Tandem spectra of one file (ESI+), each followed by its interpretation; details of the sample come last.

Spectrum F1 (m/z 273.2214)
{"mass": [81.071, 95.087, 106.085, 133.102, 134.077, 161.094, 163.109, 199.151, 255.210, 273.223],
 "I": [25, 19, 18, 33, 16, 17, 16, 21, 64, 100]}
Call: Composition C19H29O+; not identified further. Much of the strong signal is not assigned to this ion. Elutes at 4.1 min.

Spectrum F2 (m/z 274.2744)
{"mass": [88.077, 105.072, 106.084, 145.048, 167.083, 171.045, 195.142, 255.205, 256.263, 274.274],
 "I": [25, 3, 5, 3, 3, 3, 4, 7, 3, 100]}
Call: Ion formula probably C16H36NO2+. Elutes at 4.1 min.

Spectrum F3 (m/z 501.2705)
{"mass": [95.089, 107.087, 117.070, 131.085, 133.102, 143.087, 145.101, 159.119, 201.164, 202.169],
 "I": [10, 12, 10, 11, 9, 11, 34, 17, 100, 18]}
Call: By mass alone: 133.102 C10H13+, 117.070 C9H9+. Elutes at 4.1 min.

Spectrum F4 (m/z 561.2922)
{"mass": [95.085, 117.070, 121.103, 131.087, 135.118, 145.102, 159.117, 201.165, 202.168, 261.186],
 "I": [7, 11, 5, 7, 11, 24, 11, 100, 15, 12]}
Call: By mass alone: 159.117 C12H15+, 145.102 C11H13+, 135.118 C10H15+, 117.070 C9H9+. Elutes at 4.1 min.

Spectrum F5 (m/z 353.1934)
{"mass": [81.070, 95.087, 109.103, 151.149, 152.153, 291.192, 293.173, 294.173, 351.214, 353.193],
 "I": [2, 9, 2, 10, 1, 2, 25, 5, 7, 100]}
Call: Ion formula probably C17H30NaO6+. This scan alone may not settle the call. Elutes at 4.1 min.
Fragment ions: 81.070: C6H9+ | 95.087: C7H11+ | 151.149: C11H19+ | 293.173: C15H26NaO4+ (C2H4O2 lost) | 353.193: C17H30NaO6+ precursor

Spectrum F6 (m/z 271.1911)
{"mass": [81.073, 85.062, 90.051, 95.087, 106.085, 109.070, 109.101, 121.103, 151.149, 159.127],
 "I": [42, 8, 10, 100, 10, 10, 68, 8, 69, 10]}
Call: Ion formula probably C15H27O4+. This scan alone may not settle the call. Elutes at 4.2 min.

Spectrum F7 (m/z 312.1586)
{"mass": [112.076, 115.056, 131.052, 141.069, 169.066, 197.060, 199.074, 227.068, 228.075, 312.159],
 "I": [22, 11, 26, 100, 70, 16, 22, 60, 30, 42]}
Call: Composition C19H22NO3+; not identified further. This scan alone may not settle the call. Elutes at 4.2 min.

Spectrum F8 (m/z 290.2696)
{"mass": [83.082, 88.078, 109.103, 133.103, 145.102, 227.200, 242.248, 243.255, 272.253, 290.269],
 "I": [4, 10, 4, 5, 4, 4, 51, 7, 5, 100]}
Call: Ion formula probably C16H36NO3+. This scan alone may not settle the call. Elutes at 4.2 min.
Fragment ions: 242.248: C15H32NO+ (CH4O2 lost) | 290.269: C16H36NO3+ precursor

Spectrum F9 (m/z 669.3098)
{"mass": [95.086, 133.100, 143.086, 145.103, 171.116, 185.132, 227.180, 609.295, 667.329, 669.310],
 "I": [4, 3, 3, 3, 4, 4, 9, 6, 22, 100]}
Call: By mass alone: 143.086 C11H11+, 95.086 C7H11+. Elutes at 4.3 min.

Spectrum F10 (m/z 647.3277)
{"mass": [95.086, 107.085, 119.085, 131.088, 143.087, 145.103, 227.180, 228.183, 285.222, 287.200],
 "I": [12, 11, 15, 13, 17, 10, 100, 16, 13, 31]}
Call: By mass alone: 95.086 C7H11+. Elutes at 4.3 min.

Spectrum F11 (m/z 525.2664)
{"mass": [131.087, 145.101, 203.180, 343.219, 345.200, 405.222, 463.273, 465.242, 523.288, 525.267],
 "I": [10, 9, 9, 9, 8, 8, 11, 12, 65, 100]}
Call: Ion formula probably C25H42NaO10+. This ion alone may not settle the call. Elutes at 4.3 min.

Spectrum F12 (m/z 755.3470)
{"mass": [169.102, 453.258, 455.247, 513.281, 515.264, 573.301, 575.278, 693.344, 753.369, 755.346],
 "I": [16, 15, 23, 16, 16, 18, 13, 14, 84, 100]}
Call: By mass alone: 169.102 C13H13+. Elutes at 4.3 min.

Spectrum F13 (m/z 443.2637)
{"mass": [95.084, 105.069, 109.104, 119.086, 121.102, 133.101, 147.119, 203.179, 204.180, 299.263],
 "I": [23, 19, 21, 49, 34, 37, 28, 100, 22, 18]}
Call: Composition C23H39O8+; not identified further. This scan alone may not settle the call. Elutes at 4.4 min.

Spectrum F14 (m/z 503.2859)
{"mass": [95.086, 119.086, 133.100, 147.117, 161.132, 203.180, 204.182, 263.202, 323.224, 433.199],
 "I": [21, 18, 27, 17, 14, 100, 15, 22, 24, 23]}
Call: Neutral losses: C6H12O6 to 323.224. By mass alone: 147.117 C11H15+, 119.086 C9H11+, 95.086 C7H11+. Elutes at 4.4 min.

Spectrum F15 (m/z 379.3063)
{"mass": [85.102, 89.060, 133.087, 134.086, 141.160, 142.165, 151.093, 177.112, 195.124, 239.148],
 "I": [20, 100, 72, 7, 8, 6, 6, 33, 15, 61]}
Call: Ion C20H43O6+, likely [M+H]+ of C20H42O6; structure open. Class: Organooxygen compounds. Elutes at 4.5 min.
Fragment ions: 85.102: C6H13+ | 89.060: C4H9O2+ | 133.087: C6H13O3+ | 177.112: C8H17O4+ | 195.124: C8H19O5+ | 239.148: C10H23O6+
Candidates for C20H42O6 [M+H]+, with the chance of each: 2-[2-[2-[2-(2-decoxyethoxy)ethoxy]ethoxy]ethoxy]ethanol, CCCCCCCCCCOCCOCCOCCOCCOCCO: 0.30 | CCCCCCCCC(C)OCCOCCOCCOCCOCCO: 0.17 | CCCCCCC(C)CCOCCOCCOCCOCCOCCO: 0.04 | something else: 0.49

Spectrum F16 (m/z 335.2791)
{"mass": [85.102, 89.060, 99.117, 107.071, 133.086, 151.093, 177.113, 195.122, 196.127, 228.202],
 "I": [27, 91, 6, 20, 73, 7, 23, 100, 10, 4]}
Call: Tentatively 2-[2-[2-(2-decoxyethoxy)ethoxy]ethoxy]ethanol, CCCCCCCCCCOCCOCCOCCOCCO or a related isomer (C18H38O5, [M+H]+). Elutes at 4.5 min.
Fragment ions: 85.102: C6H13+ | 99.117: C7H15+ | 107.071: C4H11O3+ | 195.122: C8H19O5+
Candidates for C18H38O5 [M+H]+, with the chance of each: 2-[2-[2-(2-decoxyethoxy)ethoxy]ethoxy]ethanol, CCCCCCCCCCOCCOCCOCCOCCO: 0.55 | 2-[2-[2-[2-(3-methylnonoxy)ethoxy]ethoxy]ethoxy]ethanol, CCCCCCC(C)CCOCCOCCOCCOCCO: 0.06 | 2-[2-[2-[2-(2-methylnonoxy)ethoxy]ethoxy]ethoxy]ethanol, CCCCCCCC(C)COCCOCCOCCOCCO: 0.03 | something else: 0.36

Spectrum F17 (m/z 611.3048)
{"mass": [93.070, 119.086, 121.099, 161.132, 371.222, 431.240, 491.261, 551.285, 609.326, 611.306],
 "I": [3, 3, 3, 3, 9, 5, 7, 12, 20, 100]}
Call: Neutral losses: C2H4O2 to 551.285. By mass alone: 161.132 C12H17+, 93.070 C7H9+. Elutes at 4.5 min.

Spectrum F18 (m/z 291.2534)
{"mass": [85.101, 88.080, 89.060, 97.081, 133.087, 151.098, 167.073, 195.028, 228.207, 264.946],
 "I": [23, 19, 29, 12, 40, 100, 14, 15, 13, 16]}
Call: Ion C16H35O4+, likely [M+H]+ of C16H34O4; structure open. Elutes at 4.5 min.

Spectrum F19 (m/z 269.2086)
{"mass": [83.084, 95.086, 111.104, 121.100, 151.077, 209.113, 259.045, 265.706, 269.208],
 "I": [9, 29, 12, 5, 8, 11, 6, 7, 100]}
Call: Tentatively Hydroxycitronellal diethyl acetal, CCOC(CC(C)CCCC(C)(C)O)OCC (C14H30O3, [M+Na]+). Elutes at 4.5 min.

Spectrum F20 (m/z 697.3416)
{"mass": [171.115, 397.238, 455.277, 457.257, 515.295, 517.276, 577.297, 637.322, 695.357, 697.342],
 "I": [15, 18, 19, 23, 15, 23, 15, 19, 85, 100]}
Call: Neutral losses: C2H4O2 to 637.322. Elutes at 4.5 min.

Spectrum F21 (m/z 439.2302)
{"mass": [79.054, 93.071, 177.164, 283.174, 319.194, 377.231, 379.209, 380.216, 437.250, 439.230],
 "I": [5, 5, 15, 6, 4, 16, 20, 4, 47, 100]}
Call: Ion C21H36NaO8+, likely [M+Na]+ of C21H36O8; structure open. Elutes at 4.5 min.
Fragment ions: 79.054: C6H7+ | 93.071: C7H9+ | 177.164: C13H21+ | 377.231: C20H34NaO5+ (CH2O3 lost) | 379.209: C19H32NaO6+ (C2H4O2 lost) | 439.230: C21H36NaO8+ precursor

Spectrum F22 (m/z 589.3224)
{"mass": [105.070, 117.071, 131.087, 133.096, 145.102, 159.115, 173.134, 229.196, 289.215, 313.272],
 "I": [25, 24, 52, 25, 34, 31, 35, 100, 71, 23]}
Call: By mass alone: 105.070 C8H9+. Elutes at 4.6 min.

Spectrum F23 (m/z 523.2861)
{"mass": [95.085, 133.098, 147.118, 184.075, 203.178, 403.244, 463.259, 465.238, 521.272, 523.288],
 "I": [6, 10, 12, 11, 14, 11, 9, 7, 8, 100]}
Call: By mass alone: 147.118 C11H15+. Elutes at 4.6 min.

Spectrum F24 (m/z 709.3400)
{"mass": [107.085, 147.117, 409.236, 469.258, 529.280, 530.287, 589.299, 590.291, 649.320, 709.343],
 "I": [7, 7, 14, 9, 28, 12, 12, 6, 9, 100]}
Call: Ion formula probably C34H54NaO14+. Elutes at 4.6 min.
Fragment ions: 107.085: C8H11+ | 147.117: C11H15+ | 409.236: C24H34NaO4+ | 469.258: C26H38NaO6+ | 529.280: C28H42NaO8+ | 530.287: C28H43NaO8+• | 589.299: C30H46NaO10+ | 649.320: C32H50NaO12+ (C2H4O2 lost) | 709.343: C34H54NaO14+ precursor

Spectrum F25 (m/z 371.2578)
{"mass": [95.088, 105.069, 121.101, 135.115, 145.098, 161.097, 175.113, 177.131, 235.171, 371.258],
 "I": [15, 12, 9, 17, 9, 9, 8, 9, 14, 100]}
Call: Composition C24H35O3+; not identified further. Elutes at 4.6 min.

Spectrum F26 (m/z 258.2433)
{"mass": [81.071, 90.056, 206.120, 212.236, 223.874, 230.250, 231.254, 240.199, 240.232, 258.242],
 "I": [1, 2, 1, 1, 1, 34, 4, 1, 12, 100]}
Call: Neutral losses: H2O to 240.232, CO to 230.250. Elutes at 4.6 min.

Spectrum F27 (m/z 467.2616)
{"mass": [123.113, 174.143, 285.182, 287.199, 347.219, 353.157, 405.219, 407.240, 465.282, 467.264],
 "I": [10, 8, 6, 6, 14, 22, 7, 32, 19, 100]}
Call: Ion formula probably C23H40NaO8+. Elutes at 4.7 min.

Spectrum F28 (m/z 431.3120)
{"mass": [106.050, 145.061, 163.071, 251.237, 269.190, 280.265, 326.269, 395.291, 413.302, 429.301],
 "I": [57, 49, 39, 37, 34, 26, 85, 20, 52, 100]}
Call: Ion C22H43N2O6+, likely [M+H]+ of C22H42N2O6; structure open. Elutes at 4.7 min.
Fragment ions: 106.050: C3H8NO3+ | 145.061: C5H9N2O3+ | 163.071: C5H11N2O4+ | 251.237: C17H31O+ | 269.190: C19H25O+ | 280.265: C18H34NO+ | 326.269: C19H36NO3+ | 395.291: C22H39N2O4+ (2 H2O lost) | 413.302: C22H41N2O5+ (H2O lost)
Candidates for C22H42N2O6 [M+H]+, with the chance of each: N-3-hydroxy-13-methyl-hexadecanoyl glycyl-serine, CC(C)CCCCCCCCCCCC(O)CC(=O)NCC(=O)NC(CO)C(=O)O: 0.20 | CCCCCCCCCCCCCCC(O)CC(=O)NCC(=O)NC(CO)C(=O)O (in silico): 0.04 | CCCC(C)CCCCCCCCCC(O)CC(=O)NCC(=O)NC(CO)C(=O)O: 0.03 | something else: 0.73

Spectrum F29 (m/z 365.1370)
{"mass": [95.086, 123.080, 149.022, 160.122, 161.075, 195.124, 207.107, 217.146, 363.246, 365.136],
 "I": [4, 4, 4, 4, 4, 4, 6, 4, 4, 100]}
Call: Composition C20H22NaO5+; not identified further. This ion alone may not settle the call. Elutes at 4.8 min.

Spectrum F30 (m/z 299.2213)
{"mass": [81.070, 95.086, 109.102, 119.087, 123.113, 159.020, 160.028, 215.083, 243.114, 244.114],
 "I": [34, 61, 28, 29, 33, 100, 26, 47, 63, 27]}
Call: Composition C17H31O4+; not identified further. This scan alone may not settle the call. Much of the strong signal is not assigned to this ion. Elutes at 4.9 min.

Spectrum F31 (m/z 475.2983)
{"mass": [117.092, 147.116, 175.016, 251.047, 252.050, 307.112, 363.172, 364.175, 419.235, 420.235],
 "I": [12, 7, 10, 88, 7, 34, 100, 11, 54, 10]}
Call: Ion C28H44O4P+, likely [M+H]+ of C28H43O4P; structure open. Class: Organic phosphoric acids and derivatives. Elutes at 5.0 min.
Fragment ions: 147.116: C11H15+ | 175.016: C6H8O4P+ | 251.047: C12H12O4P+ | 363.172: C20H28O4P+ | 419.235: C24H36O4P+ (C4H8 lost)
Candidates for C28H43O4P [M+H]+, with the chance of each: bis(2,4-ditert-butylphenyl) hydrogen phosphate, CC(C)(C)c1ccc(OP(=O)(O)Oc2ccc(C(C)(C)C)cc2C(C)(C)C)c(C(C)(C)C)c1: 0.30 | bis(2,6-ditert-butylphenyl) hydrogen phosphate, CC(C)(C)c1cccc(C(C)(C)C)c1OP(=O)(O)Oc1c(C(C)(C)C)cccc1C(C)(C)C: 0.07 | CC(C)(C)CC(C)(C)c1ccc(OP(=O)(O)Oc2ccc(C(C)(C)CC(C)(C)C)cc2)cc1: 0.04 | bis(3,5-ditert-butylphenyl) hydrogen phosphate, CC(C)(C)c1cc(OP(=O)(O)Oc2cc(C(C)(C)C)cc(C(C)(C)C)c2)cc(C(C)(C)C)c1: 0.03 | something else: 0.56

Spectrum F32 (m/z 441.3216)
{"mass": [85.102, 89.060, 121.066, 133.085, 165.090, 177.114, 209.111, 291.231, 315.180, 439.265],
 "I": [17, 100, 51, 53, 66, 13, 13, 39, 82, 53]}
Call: Tentatively CCCCCCC(C)(C)c1ccc(OCCOCCOCCOCCOCCO)cc1 or a related isomer (C25H44O6, [M+H]+). Elutes at 5.1 min.
Fragment ions: 85.102: C6H13+ | 315.180: C16H27O6+
Candidates for C25H44O6 [M+H]+, with the chance of each: CCCCCCC(C)(C)c1ccc(OCCOCCOCCOCCOCCO)cc1: 0.21 | CCCCCCCCCc1ccc(OCCOCCOCCOCCOCCO)cc1: 0.12 | something else: 0.67

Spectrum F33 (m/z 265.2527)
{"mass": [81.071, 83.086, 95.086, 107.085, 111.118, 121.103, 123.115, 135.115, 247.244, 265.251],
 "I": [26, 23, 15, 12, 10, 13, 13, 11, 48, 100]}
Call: By mass alone: 107.085 C8H11+, 95.086 C7H11+, 83.086 C6H11+. Elutes at 5.3 min.

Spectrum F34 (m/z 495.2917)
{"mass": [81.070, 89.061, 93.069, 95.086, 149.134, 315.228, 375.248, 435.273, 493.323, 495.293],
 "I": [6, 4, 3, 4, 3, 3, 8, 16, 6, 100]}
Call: Ion formula probably C25H44NaO8+. This scan alone may not settle the call. Elutes at 5.3 min.
Fragment ions: 81.070: C6H9+ | 89.061: C4H9O2+ | 95.086: C7H11+ | 435.273: C23H40NaO6+ (C2H4O2 lost) | 495.293: C25H44NaO8+ precursor

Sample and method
Species: Homo sapiens
Instrument: maXis
Study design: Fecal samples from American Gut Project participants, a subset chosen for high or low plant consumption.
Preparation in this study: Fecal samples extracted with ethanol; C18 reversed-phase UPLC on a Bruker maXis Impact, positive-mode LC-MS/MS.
Material: feces
Method: C18 RP-UPLC, Bruker maXis Impact, positive mode
Extract: ethanol
Data set: AGP high/low plant consumption subset
Tags: fecal, human
